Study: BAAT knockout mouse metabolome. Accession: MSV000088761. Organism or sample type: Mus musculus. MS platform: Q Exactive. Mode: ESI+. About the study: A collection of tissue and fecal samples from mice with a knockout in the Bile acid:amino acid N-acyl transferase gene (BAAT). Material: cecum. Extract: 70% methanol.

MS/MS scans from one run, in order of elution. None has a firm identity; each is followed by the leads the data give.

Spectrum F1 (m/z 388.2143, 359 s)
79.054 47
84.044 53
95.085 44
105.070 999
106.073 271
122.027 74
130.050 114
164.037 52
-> Candidate ion formulas, none certain: C19H34NO5S+, score 0.80. Top candidate: [M+H]+ of C19H33NO5S. If C19H34NO5S+: main product ions: 164.037 C5H10NO3S+, 130.050 C5H8NO3+, 122.027 C3H8NO2S+, 105.070 C8H9+, 95.085 C7H11+, 84.044 C4H6NO+, 79.054 C6H7+.

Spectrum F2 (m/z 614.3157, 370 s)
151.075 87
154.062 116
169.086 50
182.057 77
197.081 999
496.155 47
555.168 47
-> Small ions: 151.075 C9H11O2+. Candidate ion formulas, none certain: C30H48NO12+, score 0.49.

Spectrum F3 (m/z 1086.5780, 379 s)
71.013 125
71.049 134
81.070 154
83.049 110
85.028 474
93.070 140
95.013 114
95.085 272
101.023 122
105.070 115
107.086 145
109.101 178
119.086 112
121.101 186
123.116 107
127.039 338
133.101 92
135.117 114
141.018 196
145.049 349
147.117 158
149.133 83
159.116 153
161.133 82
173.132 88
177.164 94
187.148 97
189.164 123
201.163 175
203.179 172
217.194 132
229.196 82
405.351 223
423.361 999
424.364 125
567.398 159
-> Small ions: 173.132 C13H17+, 161.133 C12H17+, 159.116 C12H15+, 149.133 C11H17+, 147.117 C11H15+, 145.049 C6H9O4+, 141.018 C6H5O4+, 135.117 C10H15+, 133.101 C10H13+, 127.039 C6H7O3+, 123.116 C9H15+, 121.101 C9H13+, 109.101 C8H13+, 107.086 C8H11+, 105.070 C8H9+, 101.023 C4H5O3+, 95.085 C7H11+, 95.013 C5H3O2+, 93.070 C7H9+, 85.028 C4H5O2+, 83.049 C5H7O+, 81.070 C6H9+, 71.049 C4H7O+, 71.013 C3H3O2+.

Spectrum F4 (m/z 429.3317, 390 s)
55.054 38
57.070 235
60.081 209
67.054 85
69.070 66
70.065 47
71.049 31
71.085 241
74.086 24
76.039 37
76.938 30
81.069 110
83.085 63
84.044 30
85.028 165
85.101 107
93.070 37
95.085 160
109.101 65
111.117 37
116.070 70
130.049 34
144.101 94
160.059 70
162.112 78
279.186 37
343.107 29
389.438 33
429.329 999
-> Candidate ion formulas, none certain: C23H45N2O5+, score 0.67. Top candidate: [M+H]+ of C23H44N2O5. If C23H45N2O5+: main product ions: 162.112 C7H16NO3+, 160.059 C6H10NO4+, 144.101 C7H14NO2+, 130.049 C5H8NO3+, 116.070 C5H10NO2+, 111.117 C8H15+, 109.101 C8H13+, 95.085 C7H11+, 93.070 C7H9+, 85.101 C6H13+, 85.028 C4H5O2+, 84.044 C4H6NO+, 83.085 C6H11+, 81.069 C6H9+, 76.039 C2H6NO2+, 71.085 C5H11+, 71.049 C4H7O+, 70.065 C4H8N+, 69.070 C5H9+, 67.054 C5H7+, 60.081 C3H10N+, 57.070 C4H9+, 55.054 C4H7+.

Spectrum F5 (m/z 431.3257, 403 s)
57.034 40 C3H5O+
67.054 83 C5H7+
81.070 87 C6H9+
84.081 999 C5H10N+
93.070 78 C7H9+
95.086 65 C7H11+
96.044 55 C5H6NO+
109.101 42 C8H13+
113.000 467
119.086 54 C9H11+
126.055 50 C6H8NO2+
130.086 118 C6H12NO2+
133.100 41 C10H13+
138.055 147 C7H8NO2+
139.059 42
147.113 47 C6H15N2O2+
168.065 41 C8H10NO3+
169.026 539
255.064 48
431.324 129 C26H43N2O3+ precursor
-> Tentatively the lipid FA 20:5 amide of lysine (C26H42N2O3, [M+H]+).

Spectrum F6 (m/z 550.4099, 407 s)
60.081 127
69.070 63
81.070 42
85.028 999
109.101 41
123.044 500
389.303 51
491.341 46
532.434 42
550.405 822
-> Small ions: 123.044 C7H7O2+, 85.028 C4H5O2+, 69.070 C5H9+, 60.081 C3H10N+. Often a marker: 85.028 (the acylcarnitine marker); isomers are possible.

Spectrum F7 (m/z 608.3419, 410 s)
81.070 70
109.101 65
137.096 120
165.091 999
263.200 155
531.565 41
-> Candidate ion formulas, none certain: C32H50NO10+, score 0.77. Top candidate: [M+NH4]+ of C32H46O10. If C32H50NO10+: fragments: 263.200 C17H27O2+, 165.091 C10H13O2+, 137.096 C9H13O+, 109.101 C8H13+, 81.070 C6H9+.

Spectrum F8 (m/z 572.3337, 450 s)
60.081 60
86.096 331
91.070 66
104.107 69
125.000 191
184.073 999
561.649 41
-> Small ions: 104.107 C5H14NO+, 86.096 C5H12N+, 60.081 C3H10N+.

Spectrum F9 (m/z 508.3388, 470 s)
60.081 78 C3H10N+
70.065 46 C4H8N+
72.081 999 C4H10N+
81.070 51 C6H9+
86.096 305 C5H12N+
87.100 51
88.039 56 C3H6NO2+
104.107 388 C5H14NO+
105.110 86
125.000 242 C2H6O4P+
170.056 58
184.074 143 C5H15NO4P+
185.076 43
339.289 211 C21H39O3+ (loss of C4H12NO4P)
-> Tentatively the lipid LPC 17:1 (C25H50NO7P, [M+H]+).
